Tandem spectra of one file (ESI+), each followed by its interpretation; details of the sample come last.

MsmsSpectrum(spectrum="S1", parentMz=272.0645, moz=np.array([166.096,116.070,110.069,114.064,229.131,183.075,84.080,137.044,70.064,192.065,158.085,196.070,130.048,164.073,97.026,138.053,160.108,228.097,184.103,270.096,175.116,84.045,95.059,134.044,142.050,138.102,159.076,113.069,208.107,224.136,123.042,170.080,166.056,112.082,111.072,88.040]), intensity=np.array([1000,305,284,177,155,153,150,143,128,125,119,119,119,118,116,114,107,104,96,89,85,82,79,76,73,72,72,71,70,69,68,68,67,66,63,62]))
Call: Fragments with one fitting formula: 116.070 C5H10NO2+, 84.080 C5H10N+, 84.045 C4H6NO+, 70.064 C4H8N+. tR 0.3 min.

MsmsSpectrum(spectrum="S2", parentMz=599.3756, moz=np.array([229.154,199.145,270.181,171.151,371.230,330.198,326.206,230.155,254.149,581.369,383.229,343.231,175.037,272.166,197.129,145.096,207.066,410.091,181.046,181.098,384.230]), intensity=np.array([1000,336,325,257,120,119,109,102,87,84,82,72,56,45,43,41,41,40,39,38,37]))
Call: Likely formula C28H50N6O8 ([M+H]+, ion C28H51N6O8+). (p = 0.90). tR 3.1 min.
Peak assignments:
145.096 = C6H13N2O2+
175.037 = C10H7O3+
197.129 = C10H17N2O2+
199.145 = C10H19N2O2+
207.066 = C12H7N4+
229.154 = C11H21N2O3+
254.149 = C12H20N3O3+
326.206 = C16H28N3O4+
371.230 = C17H31N4O5+
383.229 = C18H31N4O5+

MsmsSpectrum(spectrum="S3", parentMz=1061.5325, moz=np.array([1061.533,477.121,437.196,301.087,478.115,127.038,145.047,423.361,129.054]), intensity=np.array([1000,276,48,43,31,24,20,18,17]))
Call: [M+Na]+ of C53H82O20; a weak lead is 3-Rha(1-2)Ara(1-2)GluA-22-DDMP Soyasaponenol B (NMR), CC1=C(O)C(=O)CC(OC2CC(C)(C)CC3C4=CCC5C6(C)CCC(OC7OC(C(=O)O)C(O)C(O)C7OC7OCC(O)C(O)C7OC7OC(C)C(O)C(O)C7O)C(C)(CO)C6CCC5(C)C4(C)CCC23C)O1 or something close to it. Likely class: Organooxygen compounds. (p = 0.58). tR 5.7 min.
Candidates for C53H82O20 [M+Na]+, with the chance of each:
3-Rha(1-2)Ara(1-2)GluA-22-DDMP Soyasaponenol B (NMR), CC1=C(O)C(=O)CC(OC2CC(C)(C)CC3C4=CCC5C6(C)CCC(OC7OC(C(=O)O)C(O)C(O)C7OC7OCC(O)C(O)C7OC7OC(C)C(O)C(O)C7O)C(C)(CO)C6CCC5(C)C4(C)CCC23C)O1 (42%)
other (58%)
Peak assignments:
127.038 = C6H7O3+
129.054 = C6H9O3+
1061.533 = precursor

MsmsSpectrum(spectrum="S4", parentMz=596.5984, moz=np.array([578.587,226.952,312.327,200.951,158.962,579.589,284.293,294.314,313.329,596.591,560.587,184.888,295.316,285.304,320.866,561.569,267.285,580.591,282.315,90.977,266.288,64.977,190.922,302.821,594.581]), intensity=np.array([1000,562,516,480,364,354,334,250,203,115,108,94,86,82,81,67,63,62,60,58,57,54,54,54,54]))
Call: Likely the lipid Cer 38:0;O2 (C38H77NO3, [M+H]+). (p = 0.73). tR 10.2 min.
Peak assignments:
282.315 = C19H40N+
284.293 = C18H38NO+
294.314 = C20H40N+
312.327 = C20H42NO+
578.587 = C38H76NO2+ (H2O lost)
596.591 = precursor

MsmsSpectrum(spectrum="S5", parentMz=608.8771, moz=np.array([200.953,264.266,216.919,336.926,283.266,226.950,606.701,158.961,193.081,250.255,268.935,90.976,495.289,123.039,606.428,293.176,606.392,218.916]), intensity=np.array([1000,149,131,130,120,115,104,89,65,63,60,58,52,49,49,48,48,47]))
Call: Likely inorganic or metal-containing ion. (p = 0.80). tR 10.3 min.

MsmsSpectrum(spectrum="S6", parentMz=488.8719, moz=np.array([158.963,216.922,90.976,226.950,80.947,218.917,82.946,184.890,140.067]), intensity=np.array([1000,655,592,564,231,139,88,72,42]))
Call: Likely inorganic or metal-containing ion. (p = 0.80). tR 12.2 min.

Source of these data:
Sample origin: Mus musculus
Acquired on: maXis
Extract: 50% methanol
Material: feces
Sex: female
Health: healthy
Method: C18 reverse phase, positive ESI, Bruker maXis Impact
Treatment: Salmonella infection
Time: day 0
Title: SEED - Mouse Fecal Samples
